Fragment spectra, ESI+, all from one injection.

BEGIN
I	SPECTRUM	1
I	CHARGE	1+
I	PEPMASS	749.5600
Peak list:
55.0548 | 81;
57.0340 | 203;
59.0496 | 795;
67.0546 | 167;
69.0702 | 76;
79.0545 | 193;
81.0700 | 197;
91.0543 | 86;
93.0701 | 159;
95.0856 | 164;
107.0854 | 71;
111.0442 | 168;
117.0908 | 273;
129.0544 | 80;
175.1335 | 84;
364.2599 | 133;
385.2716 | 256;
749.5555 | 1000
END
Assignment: Small ions: 111.0442 C6H7O2+, 107.0854 C8H11+, 95.0856 C7H11+, 93.0701 C7H9+, 91.0543 C7H7+, 81.0700 C6H9+, 79.0545 C6H7+, 69.0702 C5H9+, 67.0546 C5H7+, 59.0496 C3H7O+, 57.0340 C3H5O+, 55.0548 C4H7+. Retention time: 9.4 min.

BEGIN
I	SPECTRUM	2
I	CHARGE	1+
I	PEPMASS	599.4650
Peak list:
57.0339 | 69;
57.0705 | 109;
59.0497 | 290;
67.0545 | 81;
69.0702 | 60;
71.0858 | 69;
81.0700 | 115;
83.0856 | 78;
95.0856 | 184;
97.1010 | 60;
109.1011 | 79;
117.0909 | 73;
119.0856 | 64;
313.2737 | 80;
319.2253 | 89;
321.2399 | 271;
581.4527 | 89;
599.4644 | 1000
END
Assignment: Formula candidates: C36H64NaO5+, score 0.23; C33H63N2O7+, score 0.21. Small ions: 119.0856 C9H11+, 117.0909 C6H13O2+, 109.1011 C8H13+, 97.1010 C7H13+, 95.0856 C7H11+, 83.0856 C6H11+, 81.0700 C6H9+, 71.0858 C5H11+, 69.0702 C5H9+, 67.0545 C5H7+, 59.0497 C3H7O+, 57.0705 C4H9+, 57.0339 C3H5O+. Retention time: 9.4 min.

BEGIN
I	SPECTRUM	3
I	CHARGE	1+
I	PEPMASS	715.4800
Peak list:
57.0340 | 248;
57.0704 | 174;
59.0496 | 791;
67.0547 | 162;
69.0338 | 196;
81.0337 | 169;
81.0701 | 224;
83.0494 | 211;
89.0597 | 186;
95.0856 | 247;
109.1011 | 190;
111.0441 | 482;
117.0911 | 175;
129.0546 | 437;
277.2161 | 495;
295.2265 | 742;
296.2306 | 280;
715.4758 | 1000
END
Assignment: Formula candidates: C42H67O9+, score 0.17. Small ions: 129.0546 C6H9O3+, 117.0911 C6H13O2+, 111.0441 C6H7O2+, 109.1011 C8H13+, 95.0856 C7H11+, 89.0597 C4H9O2+, 83.0494 C5H7O+, 81.0701 C6H9+, 81.0337 C5H5O+, 69.0338 C4H5O+, 67.0547 C5H7+, 59.0496 C3H7O+, 57.0704 C4H9+, 57.0340 C3H5O+. Often a marker: 89.0597 (polyethylene glycol unit); isomers are possible. Retention time: 9.4 min.

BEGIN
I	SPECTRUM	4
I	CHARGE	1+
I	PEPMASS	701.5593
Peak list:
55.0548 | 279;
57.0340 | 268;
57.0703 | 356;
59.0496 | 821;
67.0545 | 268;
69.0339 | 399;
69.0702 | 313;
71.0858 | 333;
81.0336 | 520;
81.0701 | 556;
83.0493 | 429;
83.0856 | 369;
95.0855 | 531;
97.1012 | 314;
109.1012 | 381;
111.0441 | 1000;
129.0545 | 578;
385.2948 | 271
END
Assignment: Formula candidates: C39H78N2O6P+, score 0.70. The first would be C39H77N2O6P as [M+H]+. Under C39H78N2O6P+: fragments: 129.0545 C6H9O3+, 111.0441 C6H7O2+, 109.1012 C8H13+, 97.1012 C7H13+, 95.0855 C7H11+, 83.0856 C6H11+, 83.0493 C5H7O+, 81.0701 C6H9+, 81.0336 C5H5O+, 71.0858 C5H11+, 69.0702 C5H9+, 69.0339 C4H5O+, 67.0545 C5H7+, 59.0496 C3H7O+, 57.0703 C4H9+, 57.0340 C3H5O+, 55.0548 C4H7+. Retention time: 9.4 min.

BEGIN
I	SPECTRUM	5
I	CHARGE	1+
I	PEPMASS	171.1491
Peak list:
55.0548 | 55 (C4H7+);
72.0447 | 561 (C3H6NO+ (C6H13N lost));
83.0857 | 144 (C6H11+ (C3H8N2O lost));
84.0446 | 20;
89.0710 | 841 (C3H9N2O+ (C6H10 lost));
92.0495 | 70 (C6H6N+ (C3H13NO lost));
93.0574 | 54;
130.0501 | 22;
130.0612 | 49;
171.1492 | 1000 (C9H19N2O+ precursor)
END
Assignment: Likely formula C9H18N2O ([M+H]+, ion C9H19N2O+). Confidence 0.89. Retention time: 9.5 min.
Ranked candidates for C9H18N2O [M+H]+: 3-Cyclohexyl-1,1-dimethylurea, CN(C)C(=O)NC1CCCCC1: 0.28; other: 0.72

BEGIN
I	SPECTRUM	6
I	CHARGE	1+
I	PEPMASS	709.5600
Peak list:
55.0548 | 198 (C4H7+);
57.0704 | 193 (C4H9+);
59.0497 | 465 (C3H7O+);
67.0546 | 258 (C5H7+);
69.0339 | 236 (C4H5O+);
69.0703 | 294 (C5H9+);
71.0860 | 147 (C5H11+);
81.0337 | 268 (C5H5O+);
81.0701 | 355 (C6H9+);
83.0493 | 276 (C5H7O+);
83.0856 | 275 (C6H11+);
95.0856 | 443 (C7H11+);
97.1014 | 238 (C7H13+);
109.1012 | 271 (C8H13+);
111.0441 | 1000 (C6H7O2+);
121.1010 | 147 (C9H13+);
129.0547 | 232 (C6H9O3+);
135.1170 | 149 (C10H15+)
END
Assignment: Tentative composition C42H77O8+. Confidence 0.70. Retention time: 9.5 min.

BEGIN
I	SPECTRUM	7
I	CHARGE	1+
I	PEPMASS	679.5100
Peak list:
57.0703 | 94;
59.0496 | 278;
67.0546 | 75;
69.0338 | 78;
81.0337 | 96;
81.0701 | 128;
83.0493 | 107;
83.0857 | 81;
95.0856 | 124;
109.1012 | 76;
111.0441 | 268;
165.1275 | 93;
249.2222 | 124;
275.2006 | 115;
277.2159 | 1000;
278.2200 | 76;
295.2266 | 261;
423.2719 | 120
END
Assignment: Formula candidates: C35H71N2O10+, score 0.46; C47H67O3+, score 0.13. Small ions: 165.1275 C11H17O+, 111.0441 C6H7O2+, 109.1012 C8H13+, 95.0856 C7H11+, 83.0857 C6H11+, 83.0493 C5H7O+, 81.0701 C6H9+, 81.0337 C5H5O+, 69.0338 C4H5O+, 67.0546 C5H7+, 59.0496 C3H7O+, 57.0703 C4H9+. Retention time: 9.5 min.

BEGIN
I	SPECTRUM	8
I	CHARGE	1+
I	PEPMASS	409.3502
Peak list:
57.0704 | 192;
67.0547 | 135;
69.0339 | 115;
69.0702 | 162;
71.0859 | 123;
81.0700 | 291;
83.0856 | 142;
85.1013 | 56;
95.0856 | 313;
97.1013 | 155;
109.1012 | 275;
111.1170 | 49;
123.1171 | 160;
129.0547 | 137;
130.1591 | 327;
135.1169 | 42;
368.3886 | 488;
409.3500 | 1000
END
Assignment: Small ions: 135.1169 C10H15+, 130.1591 C8H20N+, 129.0547 C6H9O3+, 123.1171 C9H15+, 111.1170 C8H15+, 109.1012 C8H13+, 97.1013 C7H13+, 95.0856 C7H11+, 85.1013 C6H13+, 83.0856 C6H11+, 81.0700 C6H9+, 71.0859 C5H11+, 69.0702 C5H9+, 69.0339 C4H5O+, 67.0547 C5H7+, 57.0704 C4H9+. Retention time: 9.5 min.

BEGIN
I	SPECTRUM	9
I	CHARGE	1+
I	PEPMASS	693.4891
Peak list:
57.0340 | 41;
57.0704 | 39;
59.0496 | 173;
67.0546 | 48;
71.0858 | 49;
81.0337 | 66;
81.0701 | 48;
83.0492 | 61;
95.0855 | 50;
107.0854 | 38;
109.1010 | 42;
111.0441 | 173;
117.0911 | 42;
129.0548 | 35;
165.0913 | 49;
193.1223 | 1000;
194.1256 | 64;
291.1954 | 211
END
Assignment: Formula candidates: C35H69N2O11+, score 0.35; C47H65O4+, score 0.15. Small ions: 111.0441 C6H7O2+, 83.0492 C5H7O+, 81.0337 C5H5O+, 59.0496 C3H7O+. Retention time: 9.5 min.

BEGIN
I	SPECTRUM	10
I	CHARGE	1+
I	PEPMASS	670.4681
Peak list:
57.0704 | 127 (C4H9+);
59.0496 | 165 (C3H7O+);
67.0546 | 64 (C5H7+);
69.0339 | 67 (C4H5O+);
71.0859 | 116 (C5H11+);
81.0701 | 101 (C6H9+);
83.0858 | 80 (C6H11+);
85.1013 | 83 (C6H13+);
95.0856 | 172 (C7H11+);
97.1013 | 68 (C7H13+);
107.0857 | 67 (C8H11+);
109.1013 | 99 (C8H13+);
111.0442 | 141 (C6H7O2+);
119.0856 | 1000 (C9H11+);
129.0543 | 74 (C6H9O3+);
135.0804 | 124 (C9H11O+);
239.2367 | 165 (C16H31O+);
385.2947 | 123 (C22H41O5+)
END
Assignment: Likely formula C40H60O7 ([M+NH4]+, ion C40H64NO7+). Confidence 0.79. Retention time: 9.5 min.

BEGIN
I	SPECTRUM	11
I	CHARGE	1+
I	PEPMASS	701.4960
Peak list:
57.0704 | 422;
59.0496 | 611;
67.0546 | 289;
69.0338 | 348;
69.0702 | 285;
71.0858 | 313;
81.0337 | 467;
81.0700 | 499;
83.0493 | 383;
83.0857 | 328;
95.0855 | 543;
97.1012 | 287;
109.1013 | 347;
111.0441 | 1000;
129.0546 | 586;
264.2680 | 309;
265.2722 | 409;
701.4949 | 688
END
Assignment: Formula candidates: C42H69O8+, score 0.16; C40H70NaO8+, score 0.08. Small ions: 129.0546 C6H9O3+, 111.0441 C6H7O2+, 109.1013 C8H13+, 97.1012 C7H13+, 95.0855 C7H11+, 83.0857 C6H11+, 83.0493 C5H7O+, 81.0700 C6H9+, 81.0337 C5H5O+, 71.0858 C5H11+, 69.0702 C5H9+, 69.0338 C4H5O+, 67.0546 C5H7+, 59.0496 C3H7O+, 57.0704 C4H9+. Retention time: 9.5 min.

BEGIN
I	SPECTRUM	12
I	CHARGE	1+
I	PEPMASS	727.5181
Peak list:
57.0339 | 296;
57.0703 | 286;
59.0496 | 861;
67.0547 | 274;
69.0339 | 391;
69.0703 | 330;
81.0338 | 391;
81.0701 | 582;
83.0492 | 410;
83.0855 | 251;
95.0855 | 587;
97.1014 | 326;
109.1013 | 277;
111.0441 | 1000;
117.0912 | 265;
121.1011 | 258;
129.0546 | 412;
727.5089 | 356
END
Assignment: Formula candidates: C37H75O13+, score 0.26. Small ions: 129.0546 C6H9O3+, 121.1011 C9H13+, 117.0912 C6H13O2+, 111.0441 C6H7O2+, 109.1013 C8H13+, 97.1014 C7H13+, 95.0855 C7H11+, 83.0855 C6H11+, 83.0492 C5H7O+, 81.0701 C6H9+, 81.0338 C5H5O+, 69.0703 C5H9+, 69.0339 C4H5O+, 67.0547 C5H7+, 59.0496 C3H7O+, 57.0703 C4H9+, 57.0339 C3H5O+. Retention time: 9.5 min.

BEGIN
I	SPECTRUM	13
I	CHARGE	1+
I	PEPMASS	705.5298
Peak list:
55.0548 | 120 (C4H7+);
57.0340 | 133 (C3H5O+);
57.0704 | 159 (C4H9+);
59.0496 | 464 (C3H7O+);
67.0547 | 131 (C5H7+);
69.0703 | 140 (C5H9+);
81.0700 | 202 (C6H9+);
83.0856 | 184 (C6H11+);
95.0854 | 232 (C7H11+);
97.1012 | 135 (C7H13+);
109.1013 | 177 (C8H13+);
111.0442 | 356 (C6H7O2+);
121.1013 | 115 (C9H13+);
135.1169 | 143 (C10H15+);
277.2159 | 794 (C18H29O2+);
295.2275 | 140 (C18H31O3+);
340.3576 | 1000;
366.3736 | 206
END
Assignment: Tentative composition C40H74NaO8+. Another ion of the same compound would help confirm this. Confidence 0.60. Retention time: 9.5 min.

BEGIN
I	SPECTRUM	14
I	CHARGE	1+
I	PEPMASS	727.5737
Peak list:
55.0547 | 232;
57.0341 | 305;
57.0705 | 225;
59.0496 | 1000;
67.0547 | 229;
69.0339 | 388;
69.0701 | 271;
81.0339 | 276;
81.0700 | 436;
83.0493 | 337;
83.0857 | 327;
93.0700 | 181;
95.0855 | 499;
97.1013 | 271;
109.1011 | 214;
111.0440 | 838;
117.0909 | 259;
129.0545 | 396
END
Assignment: Formula candidates: C41H80N2O6P+, score 0.41; C42H79O9+, score 0.12. Small ions: 129.0545 C6H9O3+, 117.0909 C6H13O2+, 111.0440 C6H7O2+, 109.1011 C8H13+, 97.1013 C7H13+, 95.0855 C7H11+, 93.0700 C7H9+, 83.0857 C6H11+, 83.0493 C5H7O+, 81.0700 C6H9+, 81.0339 C5H5O+, 69.0701 C5H9+, 69.0339 C4H5O+, 67.0547 C5H7+, 59.0496 C3H7O+, 57.0705 C4H9+, 57.0341 C3H5O+, 55.0547 C4H7+. Retention time: 9.5 min.

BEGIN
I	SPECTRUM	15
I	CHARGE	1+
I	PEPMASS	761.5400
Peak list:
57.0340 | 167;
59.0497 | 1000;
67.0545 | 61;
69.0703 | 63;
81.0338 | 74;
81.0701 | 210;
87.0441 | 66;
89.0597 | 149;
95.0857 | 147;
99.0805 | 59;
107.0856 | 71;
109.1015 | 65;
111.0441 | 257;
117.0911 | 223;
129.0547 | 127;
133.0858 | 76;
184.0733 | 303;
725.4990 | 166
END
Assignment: Small ions: 133.0858 C6H13O3+, 129.0547 C6H9O3+, 117.0911 C6H13O2+, 111.0441 C6H7O2+, 109.1015 C8H13+, 107.0856 C8H11+, 99.0805 C6H11O+, 95.0857 C7H11+, 89.0597 C4H9O2+, 87.0441 C4H7O2+, 81.0701 C6H9+, 81.0338 C5H5O+, 69.0703 C5H9+, 67.0545 C5H7+, 59.0497 C3H7O+, 57.0340 C3H5O+. Retention time: 9.5 min.

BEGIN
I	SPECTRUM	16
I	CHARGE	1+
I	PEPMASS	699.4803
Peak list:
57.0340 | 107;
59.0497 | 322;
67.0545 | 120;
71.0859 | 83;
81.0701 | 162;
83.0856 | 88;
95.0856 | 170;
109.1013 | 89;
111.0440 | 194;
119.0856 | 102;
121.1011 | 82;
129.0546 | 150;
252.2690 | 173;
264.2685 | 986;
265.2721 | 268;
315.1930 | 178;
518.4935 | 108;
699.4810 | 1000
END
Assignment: Small ions: 129.0546 C6H9O3+, 121.1011 C9H13+, 119.0856 C9H11+, 111.0440 C6H7O2+, 109.1013 C8H13+, 95.0856 C7H11+, 83.0856 C6H11+, 81.0701 C6H9+, 71.0859 C5H11+, 67.0545 C5H7+, 59.0497 C3H7O+, 57.0340 C3H5O+. Retention time: 9.5 min.

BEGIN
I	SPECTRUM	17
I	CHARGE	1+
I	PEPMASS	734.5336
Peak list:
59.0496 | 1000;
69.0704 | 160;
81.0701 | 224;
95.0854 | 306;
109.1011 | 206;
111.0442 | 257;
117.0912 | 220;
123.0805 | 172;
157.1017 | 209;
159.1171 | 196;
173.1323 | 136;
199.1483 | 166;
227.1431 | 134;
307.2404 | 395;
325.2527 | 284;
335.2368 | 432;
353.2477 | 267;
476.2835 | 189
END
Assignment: Formula candidates: C39H77NO9P+, score 0.79. The first would be C39H76NO9P as [M+H]+. Under C39H77NO9P+: fragment formulas: 353.2477 C24H33O2+, 335.2368 C24H31O+, 325.2527 C23H33O+, 307.2404 C16H36O3P+, 227.1431 C16H19O+, 199.1483 C15H19+, 173.1323 C13H17+, 159.1171 C12H15+, 157.1017 C12H13+, 123.0805 C8H11O+, 117.0912 C6H13O2+, 111.0442 C6H7O2+, 109.1011 C8H13+, 95.0854 C7H11+, 81.0701 C6H9+, 69.0704 C5H9+, 59.0496 C3H7O+. Retention time: 9.5 min.

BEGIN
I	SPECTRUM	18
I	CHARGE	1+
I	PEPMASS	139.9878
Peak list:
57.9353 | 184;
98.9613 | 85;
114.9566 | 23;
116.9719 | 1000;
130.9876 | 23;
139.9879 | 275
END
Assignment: Reads as inorganic or metal-containing ion. Confidence 0.80. Retention time: 9.5 min.

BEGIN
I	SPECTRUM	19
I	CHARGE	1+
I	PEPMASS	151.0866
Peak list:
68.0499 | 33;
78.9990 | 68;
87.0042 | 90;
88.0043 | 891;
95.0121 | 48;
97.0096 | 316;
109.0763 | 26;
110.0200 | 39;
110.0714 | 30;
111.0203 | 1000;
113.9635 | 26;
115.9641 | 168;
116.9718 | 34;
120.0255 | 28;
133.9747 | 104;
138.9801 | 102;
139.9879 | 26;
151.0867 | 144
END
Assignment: Tentative composition C8H11N2O+. Some main peaks are unassigned, so the spectrum may be mixed. Retention time: 9.6 min.

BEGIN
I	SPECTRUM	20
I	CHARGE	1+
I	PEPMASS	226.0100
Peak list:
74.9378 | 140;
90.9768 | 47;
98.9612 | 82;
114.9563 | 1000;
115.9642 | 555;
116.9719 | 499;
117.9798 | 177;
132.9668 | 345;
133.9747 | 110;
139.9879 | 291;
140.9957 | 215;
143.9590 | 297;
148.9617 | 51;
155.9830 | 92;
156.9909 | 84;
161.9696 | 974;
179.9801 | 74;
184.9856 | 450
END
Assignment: Reads as inorganic or metal-containing ion. Confidence 0.80. Retention time: 9.6 min.

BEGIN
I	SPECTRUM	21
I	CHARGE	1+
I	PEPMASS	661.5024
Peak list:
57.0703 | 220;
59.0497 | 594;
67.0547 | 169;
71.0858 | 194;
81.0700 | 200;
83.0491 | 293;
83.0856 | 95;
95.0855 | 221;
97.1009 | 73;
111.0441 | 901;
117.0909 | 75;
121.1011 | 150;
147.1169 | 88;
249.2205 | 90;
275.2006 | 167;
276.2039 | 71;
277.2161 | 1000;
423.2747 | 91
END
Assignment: Formula candidates: C40H69O7+, score 0.85. The first would be C40H68O7 as [M+H]+. Under C40H69O7+: fragments: 423.2747 C24H39O6+, 277.2161 C18H29O2+, 275.2006 C18H27O2+, 249.2205 C17H29O+, 147.1169 C11H15+, 121.1011 C9H13+, 117.0909 C6H13O2+, 111.0441 C6H7O2+, 97.1009 C7H13+, 95.0855 C7H11+, 83.0856 C6H11+, 83.0491 C5H7O+, 81.0700 C6H9+, 71.0858 C5H11+, 67.0547 C5H7+, 59.0497 C3H7O+, 57.0703 C4H9+. Retention time: 9.6 min.

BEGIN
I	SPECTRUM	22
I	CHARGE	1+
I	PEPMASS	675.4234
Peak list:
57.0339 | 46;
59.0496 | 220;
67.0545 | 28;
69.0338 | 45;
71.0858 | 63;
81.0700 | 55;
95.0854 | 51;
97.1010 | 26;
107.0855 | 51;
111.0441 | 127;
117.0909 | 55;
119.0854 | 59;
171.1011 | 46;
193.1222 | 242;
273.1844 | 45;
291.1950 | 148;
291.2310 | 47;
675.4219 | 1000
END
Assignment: Formula candidates: C42H59O7+, score 0.23. Small ions: 119.0854 C9H11+, 117.0909 C6H13O2+, 111.0441 C6H7O2+, 107.0855 C8H11+, 97.1010 C7H13+, 95.0854 C7H11+, 81.0700 C6H9+, 71.0858 C5H11+, 69.0338 C4H5O+, 67.0545 C5H7+, 59.0496 C3H7O+, 57.0339 C3H5O+. Retention time: 9.6 min.

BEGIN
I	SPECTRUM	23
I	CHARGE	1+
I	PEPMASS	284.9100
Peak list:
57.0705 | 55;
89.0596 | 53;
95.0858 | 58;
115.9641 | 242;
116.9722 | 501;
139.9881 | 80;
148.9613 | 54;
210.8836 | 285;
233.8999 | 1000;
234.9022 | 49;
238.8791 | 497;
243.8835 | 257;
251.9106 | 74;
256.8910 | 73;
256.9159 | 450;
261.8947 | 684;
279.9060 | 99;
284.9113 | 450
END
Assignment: Reads as inorganic or metal-containing ion. Confidence 0.80. Retention time: 9.6 min.

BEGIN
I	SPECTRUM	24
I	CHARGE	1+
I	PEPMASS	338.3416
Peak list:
55.0547 | 179 (C4H7+);
57.0704 | 359 (C4H9+);
69.0702 | 459 (C5H9+);
71.0859 | 252 (C5H11+);
81.0700 | 292 (C6H9+);
83.0857 | 538 (C6H11+);
95.0856 | 363 (C7H11+);
97.1013 | 518 (C7H13+);
107.0857 | 167 (C8H11+);
109.1011 | 185 (C8H13+);
111.1170 | 225 (C8H15+);
114.0915 | 175 (C6H12NO+);
121.1013 | 191 (C9H13+);
135.1169 | 283 (C10H15+);
149.1324 | 207 (C11H17+);
303.3043 | 274 (C22H39+ (H2O + NH3 lost));
321.3150 | 277 (C22H41O+ (NH3 lost));
338.3416 | 1000 (C22H44NO+ precursor)
END
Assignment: Likely formula C22H43NO ([M+H]+, ion C22H44NO+). Class: Fatty Acyls. Confidence 0.95. Retention time: 9.6 min.

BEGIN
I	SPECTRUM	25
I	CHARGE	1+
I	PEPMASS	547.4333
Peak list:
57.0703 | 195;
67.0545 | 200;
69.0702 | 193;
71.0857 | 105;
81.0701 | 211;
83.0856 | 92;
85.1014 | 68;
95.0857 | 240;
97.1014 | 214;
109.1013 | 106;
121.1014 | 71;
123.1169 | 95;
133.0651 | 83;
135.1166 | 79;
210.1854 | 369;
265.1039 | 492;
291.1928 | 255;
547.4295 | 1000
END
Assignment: Small ions: 135.1166 C10H15+, 123.1169 C9H15+, 121.1014 C9H13+, 109.1013 C8H13+, 97.1014 C7H13+, 95.0857 C7H11+, 85.1014 C6H13+, 83.0856 C6H11+, 81.0701 C6H9+, 71.0857 C5H11+, 69.0702 C5H9+, 67.0545 C5H7+, 57.0703 C4H9+. Retention time: 9.7 min.

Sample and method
Organism or sample type: Mus musculus
MS platform: Q Exactive
Run details: treatment: control (no sleep deprivation); extract: methanol-water (4:1); method: C18 reverse phase, positive mode, Q Exactive; strain: C57BL/6N; health: healthy; material: serum
Data set: ONR Primary - plasma
